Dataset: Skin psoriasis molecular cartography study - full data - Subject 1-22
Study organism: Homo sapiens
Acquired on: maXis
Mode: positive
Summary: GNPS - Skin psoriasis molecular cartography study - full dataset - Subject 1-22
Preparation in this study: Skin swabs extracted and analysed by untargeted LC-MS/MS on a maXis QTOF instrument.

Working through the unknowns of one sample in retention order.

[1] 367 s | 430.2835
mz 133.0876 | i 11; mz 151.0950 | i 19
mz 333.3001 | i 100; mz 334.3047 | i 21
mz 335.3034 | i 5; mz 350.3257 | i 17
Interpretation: Neutral losses: SO3 to 350.3257. Tentatively 2-[2-(2-tridecoxyethoxy)ethoxy]ethyl hydrogen sulfate, CCCCCCCCCCCCCOCCOCCOCCOS(=O)(=O)O or a related isomer (C19H40O7S, [M+NH4]+). Class: Organic sulfuric acids and derivatives. Estimated probability 0.64.
Candidates for C19H40O7S [M+NH4]+, with the chance of each: 2-[2-(2-tridecoxyethoxy)ethoxy]ethyl hydrogen sulfate, CCCCCCCCCCCCCOCCOCCOCCOS(=O)(=O)O, p=0.64; something else, p=0.36

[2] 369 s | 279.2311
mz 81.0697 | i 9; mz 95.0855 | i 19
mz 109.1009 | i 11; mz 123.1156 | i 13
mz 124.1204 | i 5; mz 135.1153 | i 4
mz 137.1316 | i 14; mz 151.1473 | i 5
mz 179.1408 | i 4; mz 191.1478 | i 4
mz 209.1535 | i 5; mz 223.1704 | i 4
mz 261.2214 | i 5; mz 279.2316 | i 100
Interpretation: Neutral losses: H2O to 261.2214. Peaks explained: 137.1316 C10H17+, 123.1156 C9H15+, 109.1009 C8H13+, 95.0855 C7H11+. The ion is C18H31O2+. Estimated probability 1.00.

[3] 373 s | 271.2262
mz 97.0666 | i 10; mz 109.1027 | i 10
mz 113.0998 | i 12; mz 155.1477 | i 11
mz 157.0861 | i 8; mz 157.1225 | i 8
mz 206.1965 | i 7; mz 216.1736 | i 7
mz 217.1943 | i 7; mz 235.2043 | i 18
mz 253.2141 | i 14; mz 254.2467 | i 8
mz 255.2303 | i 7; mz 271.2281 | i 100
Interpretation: Neutral losses: H2O to 253.2141, 2 H2O to 235.2043, 3 H2O to 217.1943. The ion is C16H31O3+.

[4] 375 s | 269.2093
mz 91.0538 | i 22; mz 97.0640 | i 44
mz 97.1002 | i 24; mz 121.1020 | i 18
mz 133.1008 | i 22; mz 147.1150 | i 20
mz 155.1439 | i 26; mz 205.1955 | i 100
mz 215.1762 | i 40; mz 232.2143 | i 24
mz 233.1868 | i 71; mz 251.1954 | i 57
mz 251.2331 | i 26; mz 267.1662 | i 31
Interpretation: Neutral losses: 2 H2O to 233.1868, 3 H2O to 215.1762. The ion is C16H29O3+. A better scan would help confirm this.

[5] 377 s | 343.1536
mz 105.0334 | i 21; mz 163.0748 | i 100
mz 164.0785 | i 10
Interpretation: Fragments: 163.0748 C10H11O2+, 105.0334 C7H5O+. Tentatively Di(propylene glycol) dibenzoate, CC(COCC(C)OC(=O)c1ccccc1)OC(=O)c1ccccc1 (C20H22O5, [M+H]+). Class: Benzene and substituted derivatives. Estimated probability 0.61.
Candidates for C20H22O5 [M+H]+, with the chance of each: Di(propylene glycol) dibenzoate, CC(COCC(C)OC(=O)c1ccccc1)OC(=O)c1ccccc1, p=0.61; 2-(2-benzoyloxypropoxy)propyl benzoate, CC(COC(=O)c1ccccc1)OCC(C)OC(=O)c1ccccc1, p=0.11; 3-(3-benzoyloxypropoxy)propyl benzoate, O=C(OCCCOCCCOC(=O)c1ccccc1)c1ccccc1, p=0.10; 2-(1-benzoyloxypropan-2-yloxy)propyl benzoate, CC(COC(=O)c1ccccc1)OC(C)COC(=O)c1ccccc1, p=0.09; something else, p=0.09

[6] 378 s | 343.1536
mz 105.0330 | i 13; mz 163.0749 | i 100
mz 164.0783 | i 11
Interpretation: Peaks explained: 163.0749 C10H11O2+, 105.0330 C7H5O+. Tentatively Di(propylene glycol) dibenzoate, CC(COCC(C)OC(=O)c1ccccc1)OC(=O)c1ccccc1 (C20H22O5, [M+H]+). Class: Benzene and substituted derivatives. Estimated probability 0.61.
Candidates for C20H22O5 [M+H]+, with the chance of each: Di(propylene glycol) dibenzoate, CC(COCC(C)OC(=O)c1ccccc1)OC(=O)c1ccccc1, p=0.61; 2-(2-benzoyloxypropoxy)propyl benzoate, CC(COC(=O)c1ccccc1)OCC(C)OC(=O)c1ccccc1, p=0.11; 3-(3-benzoyloxypropoxy)propyl benzoate, O=C(OCCCOCCCOC(=O)c1ccccc1)c1ccccc1, p=0.10; 2-(1-benzoyloxypropan-2-yloxy)propyl benzoate, CC(COC(=O)c1ccccc1)OC(C)COC(=O)c1ccccc1, p=0.09; something else, p=0.09

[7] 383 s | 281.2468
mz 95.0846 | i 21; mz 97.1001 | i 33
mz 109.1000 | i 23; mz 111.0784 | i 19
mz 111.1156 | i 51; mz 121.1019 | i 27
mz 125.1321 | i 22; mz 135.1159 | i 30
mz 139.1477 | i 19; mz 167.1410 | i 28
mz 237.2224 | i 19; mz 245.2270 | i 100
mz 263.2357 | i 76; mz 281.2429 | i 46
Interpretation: Neutral losses: H2O to 263.2357. Peaks explained: 263.2357 C18H31O+, 245.2270 C18H29+. Ion C18H33O2+, likely [M+H]+ of C18H32O2; structure open. Estimated probability 0.76.

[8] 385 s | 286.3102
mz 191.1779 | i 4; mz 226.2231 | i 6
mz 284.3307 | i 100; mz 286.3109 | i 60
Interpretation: Ion formula probably C18H40NO+. A better scan would help confirm this.

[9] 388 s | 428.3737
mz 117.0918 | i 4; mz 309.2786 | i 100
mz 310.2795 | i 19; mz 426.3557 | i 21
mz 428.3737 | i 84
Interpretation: Fragment formulas: 309.2786 C20H37O2+, 117.0918 C6H13O2+. Tentatively CCCCCCCCC=CCCCCCCCC(=O)OCC[N+](C)(CCO)CCO or a related isomer (C25H50NO4, [M]+). Estimated probability 0.57.
Candidates for C25H50NO4 [M]+, with the chance of each: CCCCCCCCC=CCCCCCCCC(=O)OCC[N+](C)(CCO)CCO, p=0.57; something else, p=0.43

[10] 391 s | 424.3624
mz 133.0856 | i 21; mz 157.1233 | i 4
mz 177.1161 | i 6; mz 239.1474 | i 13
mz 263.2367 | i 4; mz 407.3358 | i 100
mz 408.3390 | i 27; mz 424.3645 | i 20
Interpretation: Neutral losses: NH3 to 407.3358. Likely Laureth-5, CCCCCCCCCCCCOCCOCCOCCOCCOCCO or a close isomer (C22H46O6, [M+NH4]+). Class: Organooxygen compounds. Estimated probability 0.78.
Candidates for C22H46O6 [M+NH4]+, with the chance of each: Laureth-5, CCCCCCCCCCCCOCCOCCOCCOCCOCCO, p=0.78; CCCCCCCCC(C)CCOCCOCCOCCOCCOCCO, p=0.03; something else, p=0.19

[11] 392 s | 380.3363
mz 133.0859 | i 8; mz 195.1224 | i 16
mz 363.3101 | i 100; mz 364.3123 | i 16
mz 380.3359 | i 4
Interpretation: Neutral losses: NH3 to 363.3101. Likely 3,6,9,12-Tetraoxatetracosan-1-ol, CCCCCCCCCCCCOCCOCCOCCOCCO or a close isomer (C20H42O5, [M+NH4]+). A better scan would help confirm this. Estimated probability 0.77.
Candidates for C20H42O5 [M+NH4]+, with the chance of each: 3,6,9,12-Tetraoxatetracosan-1-ol, CCCCCCCCCCCCOCCOCCOCCOCCO, p=0.77; something else, p=0.23

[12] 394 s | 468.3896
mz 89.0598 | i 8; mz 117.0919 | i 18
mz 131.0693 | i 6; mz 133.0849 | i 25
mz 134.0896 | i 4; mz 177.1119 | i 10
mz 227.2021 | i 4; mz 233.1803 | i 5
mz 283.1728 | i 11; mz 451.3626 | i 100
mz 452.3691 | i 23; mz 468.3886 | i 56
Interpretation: Neutral losses: NH3 to 451.3626. Tentatively Hexaethylene glycol monododecyl ether, CCCCCCCCCCCCOCCOCCOCCOCCOCCOCCO or a related isomer (C24H50O7, [M+NH4]+). Class: Organooxygen compounds. Estimated probability 0.67.
Candidates for C24H50O7 [M+NH4]+, with the chance of each: Hexaethylene glycol monododecyl ether, CCCCCCCCCCCCOCCOCCOCCOCCOCCOCCO, p=0.67; something else, p=0.33

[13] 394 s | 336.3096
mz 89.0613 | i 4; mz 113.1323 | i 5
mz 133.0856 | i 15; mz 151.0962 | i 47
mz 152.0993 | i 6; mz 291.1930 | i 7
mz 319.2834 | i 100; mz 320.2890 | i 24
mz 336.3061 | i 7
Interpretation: Neutral losses: NH3 to 319.2834. Assigned ions: 319.2834 C18H39O4+, 151.0962 C6H15O4+. Likely Triethylene Glycol Monododecyl Ether, CCCCCCCCCCCCOCCOCCOCCO or a close isomer (C18H38O4, [M+NH4]+). Estimated probability 0.78.
Candidates for C18H38O4 [M+NH4]+, with the chance of each: Triethylene Glycol Monododecyl Ether, CCCCCCCCCCCCOCCOCCOCCO, p=0.78; something else, p=0.22

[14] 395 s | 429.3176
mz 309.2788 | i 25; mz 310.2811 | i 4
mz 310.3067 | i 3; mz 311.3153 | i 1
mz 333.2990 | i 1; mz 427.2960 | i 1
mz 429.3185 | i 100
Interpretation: Ion formula probably C24H45O6+. A better scan would help confirm this. Estimated probability 0.71.

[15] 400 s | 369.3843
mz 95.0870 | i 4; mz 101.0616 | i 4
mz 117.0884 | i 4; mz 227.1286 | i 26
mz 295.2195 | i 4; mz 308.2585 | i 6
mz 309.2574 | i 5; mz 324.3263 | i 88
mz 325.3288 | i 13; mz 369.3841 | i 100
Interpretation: Neutral losses: C2H7N to 324.3263. Ion C23H49N2O+, likely [M+H]+ of C23H48N2O; structure open. Estimated probability 0.87.
Candidates for C23H48N2O [M+H]+, with the chance of each: Stearamidopropyl dimethylamine, CCCCCCCCCCCCCCCCCC(=O)NCCCN(C)C, p=0.32; N-[3-(dimethylamino)propyl]-16-methylheptadecanamide, CC(C)CCCCCCCCCCCCCCC(=O)NCCCN(C)C, p=0.15; N-[1-(dimethylamino)propan-2-yl]octadecanamide, CCCCCCCCCCCCCCCCCC(=O)NC(C)CN(C)C, p=0.04; something else, p=0.49
